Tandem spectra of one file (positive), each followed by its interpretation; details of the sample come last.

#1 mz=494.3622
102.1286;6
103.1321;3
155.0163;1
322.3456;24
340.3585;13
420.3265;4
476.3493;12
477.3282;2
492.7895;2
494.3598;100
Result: Probably LPE O-20:1, C25H52NO6P, as [M+H]+. Estimated probability 0.88. Retention time: 223 s.
Peak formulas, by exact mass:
- 102.1286: C6H16N+
- 322.3456: C22H44N+
- 340.3585: C22H46NO+
- 476.3493: C25H51NO5P+ (loss of H2O)
- 494.3598: precursor

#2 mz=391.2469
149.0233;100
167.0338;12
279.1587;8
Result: Ranked ion formulas (unconfirmed): C23H35O5+ (score 0.76, explains 88%). If right, neutral C23H34O5, [M+H]+. If C23H35O5+: assigned ions: 279.1587 C16H23O4+, 167.0338 C8H7O4+, 149.0233 C8H5O3+. Retention time: 267 s.

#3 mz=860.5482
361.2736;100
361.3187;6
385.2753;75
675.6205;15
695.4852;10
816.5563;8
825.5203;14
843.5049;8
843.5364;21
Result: Best ion formula, uncertain: C48H79NO10P+. Likely class: Glycerophospholipids. Estimated probability 0.79. Retention time: 271 s.
Peak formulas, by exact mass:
- 361.2736: C23H37O3+
- 385.2753: C25H37O3+
- 816.5563: C47H79NO8P+ (loss of CO2)
- 843.5364: C48H78NO9P+•

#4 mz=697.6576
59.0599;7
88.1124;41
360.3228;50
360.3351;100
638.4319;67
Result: By mass alone: 88.1124 C5H14N+, 59.0599 C2H7N2+. Retention time: 273 s.

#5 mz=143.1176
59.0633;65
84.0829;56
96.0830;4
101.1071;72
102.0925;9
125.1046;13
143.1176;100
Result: Best ion formula, uncertain: C7H15N2O+. Another ion of the same compound would help confirm this. Retention time: 277 s.

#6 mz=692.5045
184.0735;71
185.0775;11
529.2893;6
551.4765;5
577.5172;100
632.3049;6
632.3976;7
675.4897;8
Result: Ranked ion formulas (unconfirmed): C38H71NNaO8+ (score 0.24, explains 61%). Retention time: 291 s.

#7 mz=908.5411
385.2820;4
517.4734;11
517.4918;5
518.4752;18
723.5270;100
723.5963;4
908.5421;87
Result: Probably PS 46:12, C52H78NO10P, as [M+H]+. Estimated probability 0.72. Retention time: 302 s.

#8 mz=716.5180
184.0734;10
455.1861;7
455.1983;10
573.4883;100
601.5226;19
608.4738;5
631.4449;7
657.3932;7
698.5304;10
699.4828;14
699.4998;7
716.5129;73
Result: Ranked ion formulas (unconfirmed): C39H75NO8P+ (score 0.22, explains 71%). Retention time: 316 s.

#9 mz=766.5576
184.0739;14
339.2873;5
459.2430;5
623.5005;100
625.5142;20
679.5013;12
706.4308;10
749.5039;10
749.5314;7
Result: Best ion formula, uncertain: C40H81NO10P+. This scan alone may not settle the call. Estimated probability 0.59. Retention time: 325 s.
Peak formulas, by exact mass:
- 184.0739: C5H15NO4P+
- 339.2873: C21H39O3+
- 623.5005: C34H72O7P+
- 625.5142: C34H74O7P+
- 749.5314: C40H78O10P+ (loss of NH3)

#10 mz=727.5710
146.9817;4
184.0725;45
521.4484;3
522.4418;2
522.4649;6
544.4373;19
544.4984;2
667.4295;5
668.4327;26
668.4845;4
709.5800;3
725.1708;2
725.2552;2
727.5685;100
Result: Tentatively the lipid SM 36:3;O2 (C41H79N2O6P, [M+H]+). Another ion of the same compound would help confirm this. Estimated probability 0.68. Retention time: 332 s.
Peak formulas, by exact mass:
- 184.0725: C5H15NO4P+
- 522.4649: C29H65NO4P+
- 727.5685: precursor

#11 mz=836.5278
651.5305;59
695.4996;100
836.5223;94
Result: Best ion formula, uncertain: C49H75NO8P+. Retention time: 338 s.

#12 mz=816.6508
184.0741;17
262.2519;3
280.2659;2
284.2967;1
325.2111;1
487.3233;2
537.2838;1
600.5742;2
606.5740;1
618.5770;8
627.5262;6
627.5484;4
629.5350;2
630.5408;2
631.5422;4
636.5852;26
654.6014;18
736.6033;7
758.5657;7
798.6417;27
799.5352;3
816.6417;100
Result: Neutral losses: H2O to 798.6417, C6H10O5 to 654.6014. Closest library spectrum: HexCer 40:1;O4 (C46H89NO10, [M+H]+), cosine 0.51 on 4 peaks; too weak to name it. Retention time: 339 s.

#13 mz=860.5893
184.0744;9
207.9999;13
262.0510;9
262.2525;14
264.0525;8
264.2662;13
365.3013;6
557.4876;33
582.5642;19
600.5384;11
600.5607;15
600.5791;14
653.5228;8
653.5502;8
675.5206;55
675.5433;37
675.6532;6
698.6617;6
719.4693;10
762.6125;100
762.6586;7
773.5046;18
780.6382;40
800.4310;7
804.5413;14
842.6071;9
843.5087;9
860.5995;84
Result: Neutral losses: SO3 to 780.6382, H3PO4 to 762.6125. Retention time: 343 s.

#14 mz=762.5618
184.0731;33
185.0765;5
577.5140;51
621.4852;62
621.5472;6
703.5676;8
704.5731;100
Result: Best ion formula, uncertain: C41H81NO9P+. Another ion of the same compound would help confirm this. Estimated probability 0.67. Retention time: 352 s.
Peak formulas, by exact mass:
- 184.0731: C5H15NO4P+
- 621.4852: C34H70O7P+
- 621.5472: C39H73O5+

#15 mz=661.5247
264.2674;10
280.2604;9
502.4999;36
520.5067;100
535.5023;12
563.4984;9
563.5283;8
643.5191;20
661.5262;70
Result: Probably PE-Cer 34:1;O2, C36H73N2O6P, as [M+H]+. Estimated probability 0.73. Retention time: 357 s.
Peak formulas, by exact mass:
- 264.2674: C18H34N+
- 502.4999: C34H64NO+
- 520.5067: C34H66NO2+
- 563.5283: C32H72N2O3P+ (loss of C4H2O3)
- 643.5191: C36H72N2O5P+ (loss of H2O)
- 661.5262: precursor

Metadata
Organism: Mus musculus
Study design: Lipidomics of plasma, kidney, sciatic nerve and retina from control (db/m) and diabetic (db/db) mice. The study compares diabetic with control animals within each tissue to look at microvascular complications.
Genotype: db/db
Health: diabetic
Enos background: +/+
Material: sciatic nerve
Title: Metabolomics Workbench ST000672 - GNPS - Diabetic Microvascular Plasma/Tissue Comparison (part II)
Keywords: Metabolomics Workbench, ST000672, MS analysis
